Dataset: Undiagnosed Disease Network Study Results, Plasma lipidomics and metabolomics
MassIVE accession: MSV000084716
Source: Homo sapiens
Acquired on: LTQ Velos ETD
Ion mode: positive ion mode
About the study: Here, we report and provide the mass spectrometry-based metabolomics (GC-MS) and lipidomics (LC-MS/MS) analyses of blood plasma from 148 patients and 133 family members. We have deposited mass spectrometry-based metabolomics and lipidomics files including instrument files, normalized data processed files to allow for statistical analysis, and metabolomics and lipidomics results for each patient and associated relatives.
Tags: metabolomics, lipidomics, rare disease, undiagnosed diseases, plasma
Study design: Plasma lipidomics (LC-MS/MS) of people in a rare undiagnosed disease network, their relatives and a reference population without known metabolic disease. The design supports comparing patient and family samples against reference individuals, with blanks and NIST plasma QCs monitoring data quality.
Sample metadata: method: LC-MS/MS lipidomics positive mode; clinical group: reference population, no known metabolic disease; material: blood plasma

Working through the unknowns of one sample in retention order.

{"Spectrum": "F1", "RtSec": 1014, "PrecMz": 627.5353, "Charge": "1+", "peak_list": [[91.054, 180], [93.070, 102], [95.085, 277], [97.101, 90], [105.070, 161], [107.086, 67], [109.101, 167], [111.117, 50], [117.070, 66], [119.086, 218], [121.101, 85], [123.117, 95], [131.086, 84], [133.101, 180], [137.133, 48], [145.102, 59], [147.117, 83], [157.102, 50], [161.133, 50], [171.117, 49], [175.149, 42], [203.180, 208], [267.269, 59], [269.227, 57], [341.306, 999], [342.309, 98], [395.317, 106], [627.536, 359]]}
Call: Ion formula probably C41H71O4+.
Annotated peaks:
627.536: C41H71O4+ (precursor)
395.317: C24H43O4+
341.306: C21H41O3+
269.227: C20H29+
267.269: C18H35O+
203.180: C15H23+
175.149: C13H19+
171.117: C13H15+
161.133: C12H17+
157.102: C12H13+
147.117: C11H15+
145.102: C11H13+
137.133: C10H17+
133.101: C10H13+
131.086: C10H11+
123.117: C9H15+
121.101: C9H13+
119.086: C9H11+
117.070: C9H9+
111.117: C8H15+
109.101: C8H13+
107.086: C8H11+
105.070: C8H9+
97.101: C7H13+
95.085: C7H11+
93.070: C7H9+
91.054: C7H7+

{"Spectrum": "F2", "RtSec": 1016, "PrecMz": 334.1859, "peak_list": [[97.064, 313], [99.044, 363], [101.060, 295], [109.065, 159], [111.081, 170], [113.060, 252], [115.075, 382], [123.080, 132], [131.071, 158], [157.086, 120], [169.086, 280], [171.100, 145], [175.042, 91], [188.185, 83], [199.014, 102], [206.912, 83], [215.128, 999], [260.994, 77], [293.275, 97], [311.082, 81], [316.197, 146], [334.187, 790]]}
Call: Ion formula probably C15H28NO7+. This spectrum alone may not be enough to confirm it.
Annotated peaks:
334.187: C15H28NO7+ (precursor)
215.128: C11H19O4+
169.086: C9H13O3+
157.086: C8H13O3+
131.071: C6H11O3+
123.080: C8H11O+
115.075: C6H11O2+
113.060: C6H9O2+
111.081: C7H11O+
109.065: C7H9O+
101.060: C5H9O2+
99.044: C5H7O2+
97.064: C6H9O+

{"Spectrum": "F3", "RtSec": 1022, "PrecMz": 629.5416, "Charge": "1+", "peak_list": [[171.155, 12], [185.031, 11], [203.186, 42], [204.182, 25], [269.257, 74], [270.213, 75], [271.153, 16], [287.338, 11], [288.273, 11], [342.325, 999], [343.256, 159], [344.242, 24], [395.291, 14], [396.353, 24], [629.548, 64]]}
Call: Ion formula probably C41H71O4+. What was isolated is the M+2 isotope of that ion.

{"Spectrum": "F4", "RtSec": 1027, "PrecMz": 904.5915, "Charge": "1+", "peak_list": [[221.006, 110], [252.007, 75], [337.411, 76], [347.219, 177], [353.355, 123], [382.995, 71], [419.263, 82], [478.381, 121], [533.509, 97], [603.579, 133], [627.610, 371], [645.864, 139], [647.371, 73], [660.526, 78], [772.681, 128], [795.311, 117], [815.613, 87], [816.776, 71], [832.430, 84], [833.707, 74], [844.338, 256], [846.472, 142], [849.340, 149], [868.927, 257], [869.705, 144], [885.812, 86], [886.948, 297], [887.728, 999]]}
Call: Ion formula probably C47H87NO13P+. Much of the strong signal is not assigned to this ion.

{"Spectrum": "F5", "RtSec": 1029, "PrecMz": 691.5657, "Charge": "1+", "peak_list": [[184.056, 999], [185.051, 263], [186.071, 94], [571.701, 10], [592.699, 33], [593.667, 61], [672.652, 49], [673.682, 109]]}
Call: Likely inorganic or metal-containing ion. A better scan would help confirm this.

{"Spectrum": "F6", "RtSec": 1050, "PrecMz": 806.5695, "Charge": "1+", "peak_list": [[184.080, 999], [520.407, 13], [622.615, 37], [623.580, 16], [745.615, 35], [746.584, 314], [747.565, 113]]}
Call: Ion formula probably C46H81NO8P+.

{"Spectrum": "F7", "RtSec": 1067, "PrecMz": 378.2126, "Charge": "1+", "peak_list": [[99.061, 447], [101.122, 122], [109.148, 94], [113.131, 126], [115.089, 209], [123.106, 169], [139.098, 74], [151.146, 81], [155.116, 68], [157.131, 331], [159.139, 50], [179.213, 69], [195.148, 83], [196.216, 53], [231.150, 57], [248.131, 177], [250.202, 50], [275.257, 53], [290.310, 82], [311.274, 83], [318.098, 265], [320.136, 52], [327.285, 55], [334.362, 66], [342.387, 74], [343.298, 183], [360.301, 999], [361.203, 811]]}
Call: Ion formula probably C17H32NO8+. A better scan would help confirm this.

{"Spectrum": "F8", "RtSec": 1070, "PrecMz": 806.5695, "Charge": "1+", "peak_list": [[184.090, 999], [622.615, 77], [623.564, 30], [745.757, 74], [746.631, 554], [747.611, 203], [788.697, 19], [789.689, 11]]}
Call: Ion formula probably C46H81NO8P+. A better scan would help confirm this.
